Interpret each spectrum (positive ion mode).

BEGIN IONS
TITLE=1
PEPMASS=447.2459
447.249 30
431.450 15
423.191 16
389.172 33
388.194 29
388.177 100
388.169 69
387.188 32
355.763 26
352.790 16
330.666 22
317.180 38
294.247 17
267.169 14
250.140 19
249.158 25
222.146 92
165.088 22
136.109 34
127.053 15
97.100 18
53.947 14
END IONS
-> Precursor loses C3H9N to 388.169. Observed at 7.9 min. Energy setting: 15.

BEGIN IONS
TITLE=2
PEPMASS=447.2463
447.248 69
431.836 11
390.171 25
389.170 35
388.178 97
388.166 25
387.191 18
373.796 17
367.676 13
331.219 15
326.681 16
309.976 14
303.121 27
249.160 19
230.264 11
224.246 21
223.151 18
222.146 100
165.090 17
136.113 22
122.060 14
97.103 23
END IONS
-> Formula candidates: C24H35N2O6+ 0.12. Observed at 8.3 min. Energy setting: 15.

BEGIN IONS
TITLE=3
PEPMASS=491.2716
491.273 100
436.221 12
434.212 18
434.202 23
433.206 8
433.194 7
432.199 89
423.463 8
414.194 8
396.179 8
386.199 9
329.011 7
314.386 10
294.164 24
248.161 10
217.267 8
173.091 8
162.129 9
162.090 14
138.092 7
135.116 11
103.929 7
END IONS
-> Precursor loses C3H9N to 432.199. Observed at 8.4 min. Energy setting: 15.

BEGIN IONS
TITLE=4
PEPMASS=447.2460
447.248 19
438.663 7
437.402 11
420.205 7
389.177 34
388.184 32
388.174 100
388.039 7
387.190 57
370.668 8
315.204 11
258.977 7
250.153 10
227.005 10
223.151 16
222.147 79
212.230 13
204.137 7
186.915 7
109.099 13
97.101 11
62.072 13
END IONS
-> Precursor loses C3H9N to 388.174, C5H8O4 to 315.204. Observed at 8.5 min. Energy setting: 15.

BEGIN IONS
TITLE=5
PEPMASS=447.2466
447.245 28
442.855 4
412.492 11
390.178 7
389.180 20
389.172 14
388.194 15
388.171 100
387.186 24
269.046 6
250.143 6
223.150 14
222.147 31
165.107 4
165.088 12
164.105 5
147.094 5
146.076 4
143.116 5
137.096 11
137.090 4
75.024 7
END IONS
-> Formula candidates: C24H35N2O6+ 0.09. Precursor loses C3H9N to 388.171. Observed at 8.8 min. Energy setting: 15.

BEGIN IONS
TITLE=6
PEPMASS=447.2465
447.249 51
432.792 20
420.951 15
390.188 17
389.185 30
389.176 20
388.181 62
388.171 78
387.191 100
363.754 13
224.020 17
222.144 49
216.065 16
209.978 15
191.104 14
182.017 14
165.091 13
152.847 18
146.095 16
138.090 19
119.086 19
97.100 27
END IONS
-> Precursor loses C3H9N to 388.171. Observed at 9.0 min. Energy setting: 15.

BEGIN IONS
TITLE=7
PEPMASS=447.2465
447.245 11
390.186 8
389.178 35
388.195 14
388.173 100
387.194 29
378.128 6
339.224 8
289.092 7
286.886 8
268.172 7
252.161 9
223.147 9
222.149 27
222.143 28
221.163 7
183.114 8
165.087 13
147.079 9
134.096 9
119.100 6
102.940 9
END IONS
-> Precursor loses C3H9N to 388.173. Observed at 9.0 min. Energy setting: 15.

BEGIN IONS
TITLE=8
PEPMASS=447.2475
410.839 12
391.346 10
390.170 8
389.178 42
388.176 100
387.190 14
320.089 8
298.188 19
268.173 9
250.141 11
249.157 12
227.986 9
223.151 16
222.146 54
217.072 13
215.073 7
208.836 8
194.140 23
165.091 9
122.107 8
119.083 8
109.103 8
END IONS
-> Formula candidates: C24H35N2O6+ 0.11. Precursor loses C3H9N to 388.176. Observed at 9.3 min. Energy setting: 15.

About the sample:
Mass spectrometer: Waters SYNAPT G2-S
